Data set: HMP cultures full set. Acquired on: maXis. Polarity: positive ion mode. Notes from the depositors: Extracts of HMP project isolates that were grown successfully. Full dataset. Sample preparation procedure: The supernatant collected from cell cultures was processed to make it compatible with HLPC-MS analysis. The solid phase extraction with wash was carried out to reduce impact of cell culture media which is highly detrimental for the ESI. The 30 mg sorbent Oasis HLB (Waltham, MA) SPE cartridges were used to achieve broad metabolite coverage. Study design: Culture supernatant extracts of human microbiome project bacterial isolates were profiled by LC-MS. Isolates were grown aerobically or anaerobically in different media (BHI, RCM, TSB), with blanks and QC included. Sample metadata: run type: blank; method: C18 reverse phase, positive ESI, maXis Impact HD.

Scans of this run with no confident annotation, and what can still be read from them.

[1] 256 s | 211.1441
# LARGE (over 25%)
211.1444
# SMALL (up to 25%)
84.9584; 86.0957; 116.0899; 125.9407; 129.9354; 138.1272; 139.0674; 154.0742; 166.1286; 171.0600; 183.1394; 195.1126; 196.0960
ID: Tentatively Cyclo(proline-leucine), CC(C)CC1NC(=O)C2CCCN2C1=O or a related isomer (C11H18N2O2, [M+H]+).

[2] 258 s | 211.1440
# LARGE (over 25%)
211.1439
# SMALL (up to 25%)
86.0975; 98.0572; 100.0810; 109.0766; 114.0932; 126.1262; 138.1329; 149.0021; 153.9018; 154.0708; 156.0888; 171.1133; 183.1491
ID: Ion formula C11H19N2O2+; adduct and structure open.

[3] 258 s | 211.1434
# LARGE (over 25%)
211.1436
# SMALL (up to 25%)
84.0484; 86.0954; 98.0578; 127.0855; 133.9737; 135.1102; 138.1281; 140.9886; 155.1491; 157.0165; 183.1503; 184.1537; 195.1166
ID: Tentatively Cyclo(proline-leucine), CC(C)CC1NC(=O)C2CCCN2C1=O or a related isomer (C11H18N2O2, [M+H]+).

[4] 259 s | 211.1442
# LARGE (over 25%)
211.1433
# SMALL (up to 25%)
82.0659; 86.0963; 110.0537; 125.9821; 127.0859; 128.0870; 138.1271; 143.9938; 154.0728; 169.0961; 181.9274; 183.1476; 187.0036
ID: Likely formula C11H18N2O2 ([M+H]+, ion C11H19N2O2+). Likely class: Carboxylic acids and derivatives. Confidence 0.77.
Peaks: 82.0659 C5H8N+ | 86.0963 C5H12N+ | 127.0859 C6H11N2O+ (loss of C5H8O) | 138.1271 C9H16N+ (loss of C2H3NO2) | 154.0728 C7H10N2O2+• | 169.0961 C8H13N2O2+ (loss of C3H6) | 183.1476 C10H19N2O+ (loss of CO) | 211.1433 C11H19N2O2+ precursor
Candidates for C11H18N2O2 [M+H]+, with the chance of each: Cyclo(proline-leucine), CC(C)CC1NC(=O)C2CCCN2C1=O 0.30 | something else 0.70

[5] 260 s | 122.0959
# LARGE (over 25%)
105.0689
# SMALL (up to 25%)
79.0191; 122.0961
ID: Tentative composition C8H12N+. A better scan would help confirm this. Confidence 0.85.
Peaks: 105.0689 C8H9+ (loss of NH3) | 122.0961 C8H12N+ precursor

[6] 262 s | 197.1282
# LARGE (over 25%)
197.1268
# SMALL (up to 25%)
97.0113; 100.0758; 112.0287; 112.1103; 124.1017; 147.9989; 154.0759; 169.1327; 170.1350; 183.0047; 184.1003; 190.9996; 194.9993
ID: Tentative composition C10H17N2O2+.

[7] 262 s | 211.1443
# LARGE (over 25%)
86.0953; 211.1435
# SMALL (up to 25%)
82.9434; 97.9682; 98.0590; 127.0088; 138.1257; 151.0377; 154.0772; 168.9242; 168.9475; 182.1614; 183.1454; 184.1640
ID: Tentatively Cyclo(proline-leucine), CC(C)CC1NC(=O)C2CCCN2C1=O or a related isomer (C11H18N2O2, [M+H]+).

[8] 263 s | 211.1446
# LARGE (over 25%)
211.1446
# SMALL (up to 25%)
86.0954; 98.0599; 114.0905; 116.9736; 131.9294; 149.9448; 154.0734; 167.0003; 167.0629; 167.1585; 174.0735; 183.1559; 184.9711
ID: Tentative composition C11H19N2O2+.

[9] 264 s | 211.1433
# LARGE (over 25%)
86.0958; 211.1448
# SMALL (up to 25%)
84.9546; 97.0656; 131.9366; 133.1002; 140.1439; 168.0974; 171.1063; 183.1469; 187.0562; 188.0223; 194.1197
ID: Tentative composition C11H19N2O2+.

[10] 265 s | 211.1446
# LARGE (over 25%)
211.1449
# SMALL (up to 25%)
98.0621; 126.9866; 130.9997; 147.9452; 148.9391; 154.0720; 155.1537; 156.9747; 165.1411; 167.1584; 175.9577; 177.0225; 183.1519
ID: Tentative composition C11H19N2O2+.

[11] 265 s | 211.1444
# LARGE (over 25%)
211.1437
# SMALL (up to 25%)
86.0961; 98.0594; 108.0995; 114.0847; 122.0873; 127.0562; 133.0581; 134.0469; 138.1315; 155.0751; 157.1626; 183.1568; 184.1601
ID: Likely formula C11H18N2O2 ([M+H]+, ion C11H19N2O2+).

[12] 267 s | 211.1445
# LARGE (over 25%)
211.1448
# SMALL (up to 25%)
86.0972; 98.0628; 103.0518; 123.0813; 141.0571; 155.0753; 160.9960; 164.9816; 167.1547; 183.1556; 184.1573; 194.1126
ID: Likely formula C11H18N2O2 ([M+H]+, ion C11H19N2O2+).

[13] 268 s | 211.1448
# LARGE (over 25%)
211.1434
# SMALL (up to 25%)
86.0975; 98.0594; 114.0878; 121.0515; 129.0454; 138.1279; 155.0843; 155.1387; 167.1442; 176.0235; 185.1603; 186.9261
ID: Tentative composition C11H19N2O2+.

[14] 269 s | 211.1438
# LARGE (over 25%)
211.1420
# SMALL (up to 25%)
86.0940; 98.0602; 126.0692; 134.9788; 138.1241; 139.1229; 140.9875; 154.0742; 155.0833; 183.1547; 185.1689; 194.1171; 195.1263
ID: Likely formula C11H18N2O2 ([M+H]+, ion C11H19N2O2+).

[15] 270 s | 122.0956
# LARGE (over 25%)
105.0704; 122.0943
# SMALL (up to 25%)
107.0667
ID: Ion formula C8H12N+; adduct and structure open. Likely class: Benzene and substituted derivatives. A better scan would help confirm this. Confidence 0.94.
Peaks: 105.0704 C8H9+ (loss of NH3)

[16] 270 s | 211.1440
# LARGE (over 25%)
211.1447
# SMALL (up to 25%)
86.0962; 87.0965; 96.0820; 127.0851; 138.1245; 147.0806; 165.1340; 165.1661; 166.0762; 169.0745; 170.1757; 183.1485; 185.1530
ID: Likely formula C11H18N2O2 ([M+H]+, ion C11H19N2O2+).

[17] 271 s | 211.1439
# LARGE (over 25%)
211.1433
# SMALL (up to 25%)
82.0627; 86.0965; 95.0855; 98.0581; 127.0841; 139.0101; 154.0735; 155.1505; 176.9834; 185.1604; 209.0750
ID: Likely formula C11H18N2O2 ([M+H]+, ion C11H19N2O2+).

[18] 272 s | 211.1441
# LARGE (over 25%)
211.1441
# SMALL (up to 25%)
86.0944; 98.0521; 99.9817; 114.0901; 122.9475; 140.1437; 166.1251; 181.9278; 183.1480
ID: Likely formula C11H18N2O2 ([M+H]+, ion C11H19N2O2+).

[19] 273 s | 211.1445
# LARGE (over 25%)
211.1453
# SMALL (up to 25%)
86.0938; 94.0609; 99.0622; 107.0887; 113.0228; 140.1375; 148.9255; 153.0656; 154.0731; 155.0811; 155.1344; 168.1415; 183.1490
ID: Ion formula C11H19N2O2+; adduct and structure open.

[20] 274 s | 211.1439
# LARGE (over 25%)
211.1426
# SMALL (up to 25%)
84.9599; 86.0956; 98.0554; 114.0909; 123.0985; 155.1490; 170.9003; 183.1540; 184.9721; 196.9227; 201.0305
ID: Tentatively Cyclo(proline-leucine), CC(C)CC1NC(=O)C2CCCN2C1=O or a related isomer (C11H18N2O2, [M+H]+).

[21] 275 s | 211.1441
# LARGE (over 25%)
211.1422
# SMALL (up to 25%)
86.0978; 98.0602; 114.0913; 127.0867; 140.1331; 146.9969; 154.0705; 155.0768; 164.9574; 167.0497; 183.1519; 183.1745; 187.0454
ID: Ion formula C11H19N2O2+; adduct and structure open.

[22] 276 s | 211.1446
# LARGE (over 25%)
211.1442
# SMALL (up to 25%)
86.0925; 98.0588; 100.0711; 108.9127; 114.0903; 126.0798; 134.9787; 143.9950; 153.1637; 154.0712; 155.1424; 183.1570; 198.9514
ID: Tentative composition C11H19N2O2+.

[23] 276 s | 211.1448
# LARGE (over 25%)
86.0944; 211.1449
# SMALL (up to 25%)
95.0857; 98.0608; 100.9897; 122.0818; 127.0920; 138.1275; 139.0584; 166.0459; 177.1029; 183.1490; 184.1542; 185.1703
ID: Tentative composition C11H19N2O2+.

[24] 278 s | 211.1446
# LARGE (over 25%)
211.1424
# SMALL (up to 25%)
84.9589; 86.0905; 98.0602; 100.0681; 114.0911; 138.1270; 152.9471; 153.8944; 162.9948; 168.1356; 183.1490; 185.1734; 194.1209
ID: Tentatively Cyclo(proline-leucine), CC(C)CC1NC(=O)C2CCCN2C1=O or a related isomer (C11H18N2O2, [M+H]+).

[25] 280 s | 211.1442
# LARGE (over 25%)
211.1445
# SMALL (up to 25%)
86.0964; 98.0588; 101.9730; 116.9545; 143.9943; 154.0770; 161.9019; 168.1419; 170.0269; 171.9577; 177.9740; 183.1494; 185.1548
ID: Likely formula C11H18N2O2 ([M+H]+, ion C11H19N2O2+). Confidence 0.85.
Peaks: 86.0964 C5H12N+ | 98.0588 C5H8NO+ | 183.1494 C10H19N2O+ (loss of CO) | 211.1445 C11H19N2O2+ precursor
Candidates for C11H18N2O2 [M+H]+, with the chance of each: Cyclo(proline-leucine), CC(C)CC1NC(=O)C2CCCN2C1=O 0.08 | CCCCC1NC(=O)C2CCCN2C1=O 0.05 | something else 0.87

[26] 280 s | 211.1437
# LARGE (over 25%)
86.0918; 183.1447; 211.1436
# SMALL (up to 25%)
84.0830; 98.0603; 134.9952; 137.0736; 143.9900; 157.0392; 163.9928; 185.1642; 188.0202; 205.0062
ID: Likely formula C11H18N2O2 ([M+H]+, ion C11H19N2O2+).

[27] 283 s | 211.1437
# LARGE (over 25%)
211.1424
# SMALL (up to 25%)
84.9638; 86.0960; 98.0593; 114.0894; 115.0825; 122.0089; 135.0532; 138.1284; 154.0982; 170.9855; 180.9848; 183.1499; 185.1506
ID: Tentatively Cyclo(proline-leucine), CC(C)CC1NC(=O)C2CCCN2C1=O or a related isomer (C11H18N2O2, [M+H]+).

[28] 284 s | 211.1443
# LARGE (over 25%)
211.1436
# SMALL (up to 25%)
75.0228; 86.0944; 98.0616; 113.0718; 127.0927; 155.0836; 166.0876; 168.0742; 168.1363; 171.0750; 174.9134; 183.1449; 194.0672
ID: Likely formula C11H18N2O2 ([M+H]+, ion C11H19N2O2+).

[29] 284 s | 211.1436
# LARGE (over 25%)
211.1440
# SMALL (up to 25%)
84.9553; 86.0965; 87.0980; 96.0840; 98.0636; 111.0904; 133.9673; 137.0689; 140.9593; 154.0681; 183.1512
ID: Likely formula C11H18N2O2 ([M+H]+, ion C11H19N2O2+).
